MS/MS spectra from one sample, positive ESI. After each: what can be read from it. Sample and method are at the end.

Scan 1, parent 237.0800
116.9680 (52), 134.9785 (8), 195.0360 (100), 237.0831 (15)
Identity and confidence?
Reads as calcium adduct ion (CaC8H21O3S+). Confidence 0.93. Observed at 1505 s.

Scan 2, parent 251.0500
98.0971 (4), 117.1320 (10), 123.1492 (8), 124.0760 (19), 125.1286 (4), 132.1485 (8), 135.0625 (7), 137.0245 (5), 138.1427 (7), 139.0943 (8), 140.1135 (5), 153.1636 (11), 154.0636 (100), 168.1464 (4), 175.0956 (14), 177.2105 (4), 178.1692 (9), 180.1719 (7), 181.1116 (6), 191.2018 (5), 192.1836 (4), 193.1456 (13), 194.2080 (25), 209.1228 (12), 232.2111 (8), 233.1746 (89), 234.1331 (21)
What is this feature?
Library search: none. No formula scored well. Small ions: 124.0760 C7H10NO+. Observed at 1446 s.

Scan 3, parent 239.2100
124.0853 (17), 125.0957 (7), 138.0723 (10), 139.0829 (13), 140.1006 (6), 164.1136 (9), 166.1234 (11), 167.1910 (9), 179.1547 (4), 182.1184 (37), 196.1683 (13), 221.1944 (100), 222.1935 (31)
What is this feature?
Ion formula C14H27N2O+; adduct and structure open. This scan alone may not settle the call. Some main peaks are unassigned, so the spectrum may be mixed. Observed at 1496 s.

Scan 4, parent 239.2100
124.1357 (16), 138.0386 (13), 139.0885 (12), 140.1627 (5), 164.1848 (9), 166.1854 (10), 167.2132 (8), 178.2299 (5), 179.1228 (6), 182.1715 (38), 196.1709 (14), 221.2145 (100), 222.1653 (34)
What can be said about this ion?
Ion formula C14H27N2O+; adduct and structure open. This scan alone may not settle the call. Some main peaks are unassigned, so the spectrum may be mixed. Observed at 1421 s.

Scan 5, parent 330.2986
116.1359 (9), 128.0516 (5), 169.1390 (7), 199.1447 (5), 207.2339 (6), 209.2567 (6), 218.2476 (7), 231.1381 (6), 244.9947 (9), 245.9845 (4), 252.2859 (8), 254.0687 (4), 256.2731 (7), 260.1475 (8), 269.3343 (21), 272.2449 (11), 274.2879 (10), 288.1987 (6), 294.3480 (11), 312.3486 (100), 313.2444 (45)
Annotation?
Best ion formula, uncertain: C19H40NO3+. Some main peaks are unassigned, so the spectrum may be mixed. Observed at 1474 s.

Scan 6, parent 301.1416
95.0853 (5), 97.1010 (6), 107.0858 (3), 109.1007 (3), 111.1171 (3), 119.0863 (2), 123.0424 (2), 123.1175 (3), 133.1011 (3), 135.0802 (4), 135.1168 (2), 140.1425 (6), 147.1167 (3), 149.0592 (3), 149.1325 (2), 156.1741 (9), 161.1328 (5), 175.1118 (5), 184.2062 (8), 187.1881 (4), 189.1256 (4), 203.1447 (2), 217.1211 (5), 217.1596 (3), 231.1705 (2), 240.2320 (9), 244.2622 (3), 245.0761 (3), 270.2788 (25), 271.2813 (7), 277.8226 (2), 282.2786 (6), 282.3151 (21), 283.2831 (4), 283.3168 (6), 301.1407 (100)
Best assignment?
Best ion formula, uncertain: C16H22NaO4+. This scan alone may not settle the call. Observed at 1497 s.

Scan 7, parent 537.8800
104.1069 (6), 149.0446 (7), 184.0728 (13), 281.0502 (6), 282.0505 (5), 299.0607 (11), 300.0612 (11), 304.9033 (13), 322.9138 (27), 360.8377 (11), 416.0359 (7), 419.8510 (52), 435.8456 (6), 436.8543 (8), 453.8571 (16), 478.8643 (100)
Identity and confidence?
Reads as inorganic or metal-containing ion. Confidence 0.80. Observed at 1401 s.

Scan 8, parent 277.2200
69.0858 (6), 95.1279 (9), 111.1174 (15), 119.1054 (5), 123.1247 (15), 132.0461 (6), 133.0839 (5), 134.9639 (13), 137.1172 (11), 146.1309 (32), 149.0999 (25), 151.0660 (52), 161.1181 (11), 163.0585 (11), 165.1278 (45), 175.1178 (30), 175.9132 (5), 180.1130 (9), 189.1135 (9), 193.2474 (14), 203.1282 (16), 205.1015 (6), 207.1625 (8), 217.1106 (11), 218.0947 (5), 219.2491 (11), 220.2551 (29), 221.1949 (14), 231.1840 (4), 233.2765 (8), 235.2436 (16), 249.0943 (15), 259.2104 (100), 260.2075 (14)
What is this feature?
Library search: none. No formula scored well. Losses from the precursor: H2O to 259.2104. Observed at 1430 s.

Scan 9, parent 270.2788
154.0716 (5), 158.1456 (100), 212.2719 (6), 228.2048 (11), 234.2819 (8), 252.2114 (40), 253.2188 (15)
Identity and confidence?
Best ion formula, uncertain: C17H36NO+. This scan alone may not settle the call. Some main peaks are unassigned, so the spectrum may be mixed. Observed at 1487 s.

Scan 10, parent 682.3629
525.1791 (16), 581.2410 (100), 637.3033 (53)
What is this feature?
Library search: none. Ranked ion formulas (unconfirmed): C31H56NO15+ (100% of fragment height). Under C31H56NO15+: fragments: 637.3033 C29H49O15+, 581.2410 C25H41O15+, 525.1791 C21H33O15+. Observed at 1460 s.

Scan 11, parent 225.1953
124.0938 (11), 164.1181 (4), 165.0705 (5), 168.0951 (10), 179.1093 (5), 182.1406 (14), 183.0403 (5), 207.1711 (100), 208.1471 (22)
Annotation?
Ion formula C13H25N2O+; adduct and structure open. This scan alone may not settle the call. Some main peaks are unassigned, so the spectrum may be mixed. Observed at 1538 s.

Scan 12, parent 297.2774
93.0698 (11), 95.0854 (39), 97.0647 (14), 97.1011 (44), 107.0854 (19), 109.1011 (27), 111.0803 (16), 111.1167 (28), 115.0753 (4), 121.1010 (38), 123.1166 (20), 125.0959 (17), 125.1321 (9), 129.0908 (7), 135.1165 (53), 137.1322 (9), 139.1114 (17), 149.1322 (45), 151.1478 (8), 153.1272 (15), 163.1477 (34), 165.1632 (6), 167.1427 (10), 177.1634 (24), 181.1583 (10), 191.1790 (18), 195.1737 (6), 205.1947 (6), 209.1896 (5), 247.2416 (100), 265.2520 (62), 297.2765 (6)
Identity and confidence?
C19H37O2+; most likely C19H36O2 as [M+H]+. No structure assigned. Likely class: Fatty Acyls. Confidence 0.83. Observed at 1470 s.
Assigned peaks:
m/z 93.0698 C7H9+
m/z 95.0854 C7H11+
m/z 97.0647 C6H9O+
m/z 97.1011 C7H13+
m/z 107.0854 C8H11+
m/z 109.1011 C8H13+
m/z 111.0803 C7H11O+
m/z 111.1167 C8H15+
m/z 115.0753 C6H11O2+
m/z 121.1010 C9H13+
m/z 123.1166 C9H15+
m/z 125.0959 C8H13O+
m/z 125.1321 C9H17+
m/z 129.0908 C7H13O2+
m/z 135.1165 C10H15+
m/z 137.1322 C10H17+
m/z 139.1114 C9H15O+
m/z 149.1322 C11H17+
m/z 151.1478 C11H19+
m/z 153.1272 C10H17O+
m/z 163.1477 C12H19+
m/z 165.1632 C12H21+
m/z 167.1427 C11H19O+
m/z 181.1583 C12H21O+
m/z 195.1737 C13H23O+
m/z 209.1896 C14H25O+ loss of C5H12O
m/z 247.2416 C18H31+ loss of CH6O2
m/z 265.2520 C18H33O+ loss of CH4O
m/z 297.2765 C19H37O2+ precursor

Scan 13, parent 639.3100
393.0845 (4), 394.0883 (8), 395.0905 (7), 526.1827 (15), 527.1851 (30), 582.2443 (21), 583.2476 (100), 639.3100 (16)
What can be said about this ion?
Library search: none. Ranked ion formulas (unconfirmed): C34H48NaO10+ (77% of fragment height). Losses from the precursor: C4H8 to 583.2476. Observed at 1464 s.

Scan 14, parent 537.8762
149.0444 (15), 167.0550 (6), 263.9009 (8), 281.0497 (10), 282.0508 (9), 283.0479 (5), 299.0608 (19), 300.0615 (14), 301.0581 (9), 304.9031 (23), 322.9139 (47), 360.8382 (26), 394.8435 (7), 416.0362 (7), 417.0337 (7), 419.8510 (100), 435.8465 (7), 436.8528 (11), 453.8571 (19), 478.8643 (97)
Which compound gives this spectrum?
Reads as inorganic or metal-containing ion. Confidence 0.80. Observed at 1472 s.

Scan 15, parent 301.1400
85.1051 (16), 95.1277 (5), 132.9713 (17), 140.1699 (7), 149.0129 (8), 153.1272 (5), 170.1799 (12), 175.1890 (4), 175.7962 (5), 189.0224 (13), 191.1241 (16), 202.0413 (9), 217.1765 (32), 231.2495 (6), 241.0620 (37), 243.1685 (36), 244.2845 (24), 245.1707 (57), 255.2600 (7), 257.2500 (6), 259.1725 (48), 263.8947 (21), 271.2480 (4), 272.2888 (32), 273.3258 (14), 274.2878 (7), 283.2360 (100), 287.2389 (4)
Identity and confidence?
Best ion formula, uncertain: C16H22NaO4+. This scan alone may not settle the call. Some main peaks are unassigned, so the spectrum may be mixed. Observed at 1428 s.

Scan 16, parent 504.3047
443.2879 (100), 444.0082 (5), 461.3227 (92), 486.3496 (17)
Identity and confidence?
Ion formula C23H48NNaO7P+; adduct and structure open. This scan alone may not settle the call. Some main peaks are unassigned, so the spectrum may be mixed. Observed at 1526 s.

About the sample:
Sample origin: Homo sapiens
Instrument: LTQ Orbitrap Velos
Preparation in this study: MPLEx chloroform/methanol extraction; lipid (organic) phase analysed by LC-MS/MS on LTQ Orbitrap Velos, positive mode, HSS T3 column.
Sample: material: primary human airway epithelial cells; time: 48 h; method: lipidomics, positive mode, LTQ Orbitrap Velos, HSS T3 column; treatment: mock infection; extract: MPLEx chloroform/methanol, organic phase
Title: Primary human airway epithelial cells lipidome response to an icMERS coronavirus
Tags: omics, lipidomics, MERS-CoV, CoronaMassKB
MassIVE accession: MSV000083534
